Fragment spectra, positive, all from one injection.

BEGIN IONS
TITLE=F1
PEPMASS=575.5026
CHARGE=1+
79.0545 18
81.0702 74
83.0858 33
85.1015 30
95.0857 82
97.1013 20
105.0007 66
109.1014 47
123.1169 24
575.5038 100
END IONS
Tentative composition C37H67O4+. The call may need more than this one scan. Retention time: 398 s.

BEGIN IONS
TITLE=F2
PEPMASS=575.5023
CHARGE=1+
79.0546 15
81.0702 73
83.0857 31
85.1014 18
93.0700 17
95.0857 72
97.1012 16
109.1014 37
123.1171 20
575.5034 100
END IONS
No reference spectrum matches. Candidate ion formulas, none certain: C37H67O4+, score 0.27. By mass alone: 123.1171 C9H15+, 109.1014 C8H13+, 95.0857 C7H11+, 83.0857 C6H11+, 81.0702 C6H9+. Retention time: 385 s.

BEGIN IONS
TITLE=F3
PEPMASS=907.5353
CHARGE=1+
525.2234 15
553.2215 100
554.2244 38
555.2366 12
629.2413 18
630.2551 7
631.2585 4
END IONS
Tentative composition C55H72N4NaO6+. Retention time: 403 s.
Structure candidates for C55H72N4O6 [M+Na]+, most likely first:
Pheophytin-b, C=Cc1c(C)c2cc3nc(c4c5[nH]c(cc6nc(cc1[nH]2)C(C=O)=C6CC)c(C)c5C(=O)C4C(=O)OC)C(CCC(=O)OCC=C(C)CCCC(C)CCCC(C)CCCC(C)C)C3C 13%
none of these 87%

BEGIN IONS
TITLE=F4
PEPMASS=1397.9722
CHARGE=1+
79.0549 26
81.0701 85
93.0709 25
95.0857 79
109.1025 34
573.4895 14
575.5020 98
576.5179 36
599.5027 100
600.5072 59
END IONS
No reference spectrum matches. No confident formula. By mass alone: 95.0857 C7H11+, 93.0709 C7H9+, 81.0701 C6H9+, 79.0549 C6H7+. Retention time: 385 s.

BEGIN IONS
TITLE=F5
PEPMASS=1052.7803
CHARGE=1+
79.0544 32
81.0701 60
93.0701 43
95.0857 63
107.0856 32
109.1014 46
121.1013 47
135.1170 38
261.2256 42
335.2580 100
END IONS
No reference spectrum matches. No confident formula. By mass alone: 121.1013 C9H13+, 109.1014 C8H13+, 95.0857 C7H11+, 93.0701 C7H9+, 81.0701 C6H9+. Retention time: 383 s.

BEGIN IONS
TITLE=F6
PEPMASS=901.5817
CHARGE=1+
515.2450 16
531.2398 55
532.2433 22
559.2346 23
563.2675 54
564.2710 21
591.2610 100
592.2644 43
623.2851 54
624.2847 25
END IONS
Ion C56H77N4O6+, likely [M+H]+ of C56H76N4O6; structure open. Retention time: 395 s.
Structure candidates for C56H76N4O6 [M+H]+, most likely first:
C=CC1=C(C)C2=NC1=CC1=NC(=CC3=C(C)C4=C(O)C(OC)(C(=O)OC)C(=C5NC(=C2)C(C)C5CCC(=O)OCC=C(C)CCCC(C)CCCC(C)CCCC(C)C)C4=N3)C(CC)=C1C 19%
none of these 81%

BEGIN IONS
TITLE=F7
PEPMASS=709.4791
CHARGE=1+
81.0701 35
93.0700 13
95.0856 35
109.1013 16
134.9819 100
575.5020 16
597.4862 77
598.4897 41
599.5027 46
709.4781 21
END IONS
Peaks explained: 599.5027 C37H68NaO4+, 134.9819 CH5NaO4P+, 109.1013 C8H13+, 95.0856 C7H11+, 93.0700 C7H9+, 81.0701 C6H9+. Ion C38H71NaO8P+, likely [M+Na]+ of C38H71O8P; structure open. Retention time: 387 s.
Structure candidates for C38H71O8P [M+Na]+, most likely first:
CCCCCC=CCC=CCCCCCCCC(=O)OC(COC(=O)CCCCCCCCCCCCCCC)COP(=O)(O)OC 30%
CCCC=CCC=CCCCCCCCC(=O)OC(COC(=O)CCCCCCCCCCCCCCCCC)COP(=O)(O)OC 7%
none of these 63%

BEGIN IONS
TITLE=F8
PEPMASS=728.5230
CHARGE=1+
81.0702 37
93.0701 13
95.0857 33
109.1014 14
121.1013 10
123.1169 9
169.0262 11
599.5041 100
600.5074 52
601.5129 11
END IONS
[M+NH4]+ of C40H71O8P; probably CCCCCC=CCC=CCCCCCCCC(=O)OCC(COP(=O)(O)OC)OC(=O)CCCCCCCC=CCC=CCCCCC or a near isomer. Retention time: 396 s.
Structure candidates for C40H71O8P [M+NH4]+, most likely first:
CCCCCC=CCC=CCCCCCCCC(=O)OCC(COP(=O)(O)OC)OC(=O)CCCCCCCC=CCC=CCCCCC 72%
CCC=CCC=CCC=CCCCCCCCCCC(=O)OC(COC(=O)CCCCCCCC=CCCCCCC)COP(=O)(O)OC 3%
none of these 25%

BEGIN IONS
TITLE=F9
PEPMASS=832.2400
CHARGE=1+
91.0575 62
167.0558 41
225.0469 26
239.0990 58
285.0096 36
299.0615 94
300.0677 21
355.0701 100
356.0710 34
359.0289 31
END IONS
Likely siloxane background ion. Retention time: 381 s.

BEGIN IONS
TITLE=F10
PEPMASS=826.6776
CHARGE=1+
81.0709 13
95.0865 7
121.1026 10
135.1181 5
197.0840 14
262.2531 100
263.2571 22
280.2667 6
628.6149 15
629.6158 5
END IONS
Main product ions: 262.2531 C18H32N+, 81.0709 C6H9+. Ion C48H92NO9+, likely [M+H]+ of C48H91NO9; structure open. Retention time: 390 s.

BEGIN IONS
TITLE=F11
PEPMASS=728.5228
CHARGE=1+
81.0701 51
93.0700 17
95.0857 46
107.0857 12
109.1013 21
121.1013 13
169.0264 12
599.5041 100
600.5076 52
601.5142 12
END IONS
Fragment formulas: 599.5041 C39H67O4+, 81.0701 C6H9+. [M+NH4]+ of C40H71O8P; probably CCCCCC=CCC=CCCCCCCCC(=O)OCC(COP(=O)(O)OC)OC(=O)CCCCCCCC=CCC=CCCCCC or a near isomer. Retention time: 401 s.
Structure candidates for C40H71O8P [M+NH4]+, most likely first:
CCCCCC=CCC=CCCCCCCCC(=O)OCC(COP(=O)(O)OC)OC(=O)CCCCCCCC=CCC=CCCCCC 72%
CCC=CCC=CCC=CCCCCCCCCCC(=O)OC(COC(=O)CCCCCCCC=CCCCCCC)COP(=O)(O)OC 3%
none of these 25%

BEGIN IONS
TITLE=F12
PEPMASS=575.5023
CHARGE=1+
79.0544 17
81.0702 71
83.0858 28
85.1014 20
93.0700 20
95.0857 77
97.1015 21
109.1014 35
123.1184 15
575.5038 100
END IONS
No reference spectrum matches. Candidate ion formulas, none certain: C37H67O4+, score 0.24. By mass alone: 109.1014 C8H13+, 97.1015 C7H13+, 95.0857 C7H11+, 83.0858 C6H11+, 81.0702 C6H9+. Retention time: 403 s.

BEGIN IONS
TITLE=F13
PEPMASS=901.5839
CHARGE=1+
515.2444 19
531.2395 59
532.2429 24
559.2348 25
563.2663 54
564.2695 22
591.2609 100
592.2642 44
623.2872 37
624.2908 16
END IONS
Ion C56H77N4O6+, likely [M+H]+ of C56H76N4O6; structure open. Retention time: 389 s.
Structure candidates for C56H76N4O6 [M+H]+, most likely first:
C=CC1=C(C)C2=NC1=CC1=NC(=CC3=C(C)C4=C(O)C(OC)(C(=O)OC)C(=C5NC(=C2)C(C)C5CCC(=O)OCC=C(C)CCCC(C)CCCC(C)CCCC(C)C)C4=N3)C(CC)=C1C 19%
none of these 81%

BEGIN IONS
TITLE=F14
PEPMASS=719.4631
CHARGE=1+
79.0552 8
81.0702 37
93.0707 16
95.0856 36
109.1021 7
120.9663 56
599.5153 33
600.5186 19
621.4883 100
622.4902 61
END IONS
Main product ions: 621.4883 C39H66NaO4+, 109.1021 C8H13+, 95.0856 C7H11+, 93.0707 C7H9+, 81.0702 C6H9+, 79.0552 C6H7+. Tentative composition C39H69NaO8P+. Retention time: 385 s.

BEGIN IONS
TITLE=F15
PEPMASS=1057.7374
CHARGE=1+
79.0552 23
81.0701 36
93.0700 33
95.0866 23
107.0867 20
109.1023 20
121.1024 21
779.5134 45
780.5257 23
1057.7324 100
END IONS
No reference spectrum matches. No confident formula. By mass alone: 121.1024 C9H13+, 95.0866 C7H11+, 93.0700 C7H9+, 81.0701 C6H9+, 79.0552 C6H7+. Retention time: 386 s.

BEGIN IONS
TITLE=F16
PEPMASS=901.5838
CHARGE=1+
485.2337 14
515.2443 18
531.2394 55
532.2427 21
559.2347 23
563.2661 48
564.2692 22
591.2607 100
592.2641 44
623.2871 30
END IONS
Ion C56H77N4O6+, likely [M+H]+ of C56H76N4O6; structure open. Retention time: 384 s.
Structure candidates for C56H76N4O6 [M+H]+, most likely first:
C=CC1=C(C)C2=NC1=CC1=NC(=CC3=C(C)C4=C(O)C(OC)(C(=O)OC)C(=C5NC(=C2)C(C)C5CCC(=O)OCC=C(C)CCCC(C)CCCC(C)CCCC(C)C)C4=N3)C(CC)=C1C 19%
none of these 81%

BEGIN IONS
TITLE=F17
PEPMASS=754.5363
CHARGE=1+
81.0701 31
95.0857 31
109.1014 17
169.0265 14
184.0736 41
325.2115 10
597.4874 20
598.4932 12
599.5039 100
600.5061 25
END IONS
Fragments: 599.5039 C39H67O4+, 184.0736 C5H15NO4P+. Ion C42H77NO8P+, likely [M+H]+ of C42H76NO8P; structure open. Class: Glycerophospholipids. Retention time: 387 s.
Structure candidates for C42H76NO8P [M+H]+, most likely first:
CCCCCC=CCC=CCCCCCCCC(=O)OCC(COP(=O)(O)OCCNC)OC(=O)CCCCCCCC=CCC=CCCCCC 30%
CCCCCC=CCC=CCCCCCCCC(=O)OCC(COP(=O)(OC)OCCN)OC(=O)CCCCCCCC=CCC=CCCCCC (in silico) 3%
none of these 67%

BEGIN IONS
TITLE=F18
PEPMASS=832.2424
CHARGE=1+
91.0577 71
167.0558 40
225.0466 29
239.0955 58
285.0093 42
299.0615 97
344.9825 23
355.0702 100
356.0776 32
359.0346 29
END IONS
Likely siloxane background ion. Retention time: 394 s.

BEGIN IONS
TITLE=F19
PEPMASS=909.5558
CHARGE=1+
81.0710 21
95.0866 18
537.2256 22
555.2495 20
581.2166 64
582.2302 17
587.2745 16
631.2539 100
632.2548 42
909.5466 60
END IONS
Tentative composition C55H74N4NaO6+. Another ion of the same compound would help confirm this. Retention time: 386 s.

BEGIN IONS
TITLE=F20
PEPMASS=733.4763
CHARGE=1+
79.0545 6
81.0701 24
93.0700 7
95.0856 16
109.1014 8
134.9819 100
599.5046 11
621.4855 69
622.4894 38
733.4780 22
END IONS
[M+Na]+ of C40H71O8P; a weak lead is CCCCCC=CCC=CCCCCCCCC(=O)OCC(COP(=O)(O)OC)OC(=O)CCCCCCCC=CCC=CCCCCC or something close to it. This scan alone may not settle the call. Retention time: 382 s.
Structure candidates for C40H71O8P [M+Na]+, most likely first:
CCCCCC=CCC=CCCCCCCCC(=O)OCC(COP(=O)(O)OC)OC(=O)CCCCCCCC=CCC=CCCCCC 56%
CCC=CCC=CCC=CCCCCCCCCCC(=O)OC(COC(=O)CCCCCCCC=CCCCCCC)COP(=O)(O)OC 3%
none of these 41%

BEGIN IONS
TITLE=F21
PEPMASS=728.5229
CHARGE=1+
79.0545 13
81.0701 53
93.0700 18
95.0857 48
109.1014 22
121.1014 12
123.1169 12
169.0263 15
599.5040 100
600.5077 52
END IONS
[M+NH4]+ of C40H71O8P; probably CCCCCC=CCC=CCCCCCCCC(=O)OCC(COP(=O)(O)OC)OC(=O)CCCCCCCC=CCC=CCCCCC or a near isomer. Retention time: 390 s.
Structure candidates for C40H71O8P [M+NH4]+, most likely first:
CCCCCC=CCC=CCCCCCCCC(=O)OCC(COP(=O)(O)OC)OC(=O)CCCCCCCC=CCC=CCCCCC 72%
CCC=CCC=CCC=CCCCCCCCCCC(=O)OC(COC(=O)CCCCCCCC=CCCCCCC)COP(=O)(O)OC 3%
none of these 25%

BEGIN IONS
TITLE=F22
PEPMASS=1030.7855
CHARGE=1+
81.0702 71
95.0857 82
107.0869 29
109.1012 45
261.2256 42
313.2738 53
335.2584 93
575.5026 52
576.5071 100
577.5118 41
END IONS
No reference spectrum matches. No confident formula. By mass alone: 109.1012 C8H13+, 95.0857 C7H11+, 81.0702 C6H9+. Retention time: 397 s.

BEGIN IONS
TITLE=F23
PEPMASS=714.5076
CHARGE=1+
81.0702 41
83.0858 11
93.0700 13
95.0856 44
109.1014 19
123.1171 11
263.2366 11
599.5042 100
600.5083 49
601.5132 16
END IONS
Fragment formulas: 109.1014 C8H13+, 95.0856 C7H11+, 93.0700 C7H9+, 81.0702 C6H9+. Tentative composition C39H73NO8P+. Retention time: 389 s.

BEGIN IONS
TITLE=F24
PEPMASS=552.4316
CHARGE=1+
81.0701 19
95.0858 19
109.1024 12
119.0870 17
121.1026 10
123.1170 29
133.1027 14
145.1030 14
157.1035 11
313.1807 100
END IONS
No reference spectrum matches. No confident formula. By mass alone: 123.1170 C9H15+, 95.0858 C7H11+, 81.0701 C6H9+. Retention time: 400 s.

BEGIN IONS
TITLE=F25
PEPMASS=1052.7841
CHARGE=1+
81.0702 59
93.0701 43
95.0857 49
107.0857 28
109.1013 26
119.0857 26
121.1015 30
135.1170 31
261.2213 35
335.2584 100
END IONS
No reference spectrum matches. No confident formula. By mass alone: 135.1170 C10H15+, 121.1015 C9H13+, 95.0857 C7H11+, 93.0701 C7H9+, 81.0702 C6H9+. Retention time: 400 s.

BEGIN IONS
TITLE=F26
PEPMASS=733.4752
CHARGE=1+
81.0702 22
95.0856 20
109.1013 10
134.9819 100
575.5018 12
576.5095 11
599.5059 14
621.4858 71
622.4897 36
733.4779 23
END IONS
[M+Na]+ of C40H71O8P; a weak lead is CCCCCC=CCC=CCCCCCCCC(=O)OCC(COP(=O)(O)OC)OC(=O)CCCCCCCC=CCC=CCCCCC or something close to it. This scan alone may not settle the call. Retention time: 393 s.
Structure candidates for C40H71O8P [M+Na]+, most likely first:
CCCCCC=CCC=CCCCCCCCC(=O)OCC(COP(=O)(O)OC)OC(=O)CCCCCCCC=CCC=CCCCCC 52%
CCC=CCC=CCC=CCCCCCCCCCC(=O)OC(COC(=O)CCCCCCCC=CCCCCCC)COP(=O)(O)OC 3%
none of these 45%

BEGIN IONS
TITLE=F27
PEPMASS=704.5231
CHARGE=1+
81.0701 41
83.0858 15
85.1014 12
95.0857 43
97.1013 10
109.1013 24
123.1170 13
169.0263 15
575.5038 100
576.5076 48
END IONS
Peaks explained: 575.5038 C37H67O4+, 109.1013 C8H13+, 95.0857 C7H11+, 81.0701 C6H9+. Ion C38H75NO8P+, likely [M+NH4]+ of C38H71O8P; structure open. Class: Glycerophospholipids. Retention time: 392 s.
Structure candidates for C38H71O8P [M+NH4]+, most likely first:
CCCCCC=CCC=CCCCCCCCC(=O)OC(COC(=O)CCCCCCCCCCCCCCC)COP(=O)(O)OC 30%
CCCCCC=CCC=CCCCCCCCC(=O)OCC(COP(=O)(O)OC)OC(=O)CCCCCCCCCCCCCCC (in silico) 4%
none of these 66%

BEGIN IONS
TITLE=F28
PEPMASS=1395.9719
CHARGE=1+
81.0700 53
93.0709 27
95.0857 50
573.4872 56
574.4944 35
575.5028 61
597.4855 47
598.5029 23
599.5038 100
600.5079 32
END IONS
Ion formula C76H142NaO16P2+; adduct and structure open. Another ion of the same compound would help confirm this. Much of the strong signal is not assigned to this ion. Retention time: 383 s.

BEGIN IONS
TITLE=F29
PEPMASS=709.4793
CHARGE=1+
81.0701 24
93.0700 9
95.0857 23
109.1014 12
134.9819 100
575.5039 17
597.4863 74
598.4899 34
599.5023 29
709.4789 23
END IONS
Ion C38H71NaO8P+, likely [M+Na]+ of C38H71O8P; structure open. Retention time: 392 s.
Structure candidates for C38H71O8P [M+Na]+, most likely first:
CCCCCC=CCC=CCCCCCCCC(=O)OC(COC(=O)CCCCCCCCCCCCCCC)COP(=O)(O)OC 30%
CCCC=CCC=CCCCCCCCC(=O)OC(COC(=O)CCCCCCCCCCCCCCCCC)COP(=O)(O)OC 7%
none of these 63%

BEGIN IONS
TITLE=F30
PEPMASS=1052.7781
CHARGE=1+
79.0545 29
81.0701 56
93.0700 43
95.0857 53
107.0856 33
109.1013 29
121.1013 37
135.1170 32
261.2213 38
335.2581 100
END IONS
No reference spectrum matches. No confident formula. By mass alone: 121.1013 C9H13+, 107.0856 C8H11+, 95.0857 C7H11+, 93.0700 C7H9+, 81.0701 C6H9+. Retention time: 394 s.

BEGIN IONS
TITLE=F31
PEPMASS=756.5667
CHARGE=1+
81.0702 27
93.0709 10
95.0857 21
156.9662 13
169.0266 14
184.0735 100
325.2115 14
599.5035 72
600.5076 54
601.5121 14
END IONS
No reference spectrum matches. No confident formula. By mass alone: 95.0857 C7H11+, 93.0709 C7H9+, 81.0702 C6H9+. Retention time: 399 s.

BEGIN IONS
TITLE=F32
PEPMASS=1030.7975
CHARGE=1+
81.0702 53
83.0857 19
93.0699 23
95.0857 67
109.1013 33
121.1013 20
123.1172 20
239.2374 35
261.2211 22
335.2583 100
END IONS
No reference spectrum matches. No confident formula. By mass alone: 121.1013 C9H13+, 109.1013 C8H13+, 95.0857 C7H11+, 93.0699 C7H9+, 81.0702 C6H9+. Retention time: 387 s.

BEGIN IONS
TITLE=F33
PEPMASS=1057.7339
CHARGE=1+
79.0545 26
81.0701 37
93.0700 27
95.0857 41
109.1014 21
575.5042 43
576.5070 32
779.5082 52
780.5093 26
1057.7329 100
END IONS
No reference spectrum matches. No confident formula. By mass alone: 109.1014 C8H13+, 95.0857 C7H11+, 93.0700 C7H9+, 81.0701 C6H9+, 79.0545 C6H7+. Retention time: 398 s.

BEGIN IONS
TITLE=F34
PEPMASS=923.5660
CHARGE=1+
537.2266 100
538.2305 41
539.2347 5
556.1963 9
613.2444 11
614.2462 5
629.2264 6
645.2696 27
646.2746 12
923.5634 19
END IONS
Tentative composition C56H76N4NaO6+. Another ion of the same compound would help confirm this. Retention time: 385 s.

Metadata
Sample origin: Zea mays
Mass spectrometer: Q-Exactive
Preparation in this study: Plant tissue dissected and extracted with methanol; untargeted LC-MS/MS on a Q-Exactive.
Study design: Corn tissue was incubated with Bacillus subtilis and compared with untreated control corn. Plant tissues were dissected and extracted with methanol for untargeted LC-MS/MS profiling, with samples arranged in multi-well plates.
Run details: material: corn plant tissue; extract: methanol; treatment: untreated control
Dataset: Corn-Bacillus Interaction V
Tags: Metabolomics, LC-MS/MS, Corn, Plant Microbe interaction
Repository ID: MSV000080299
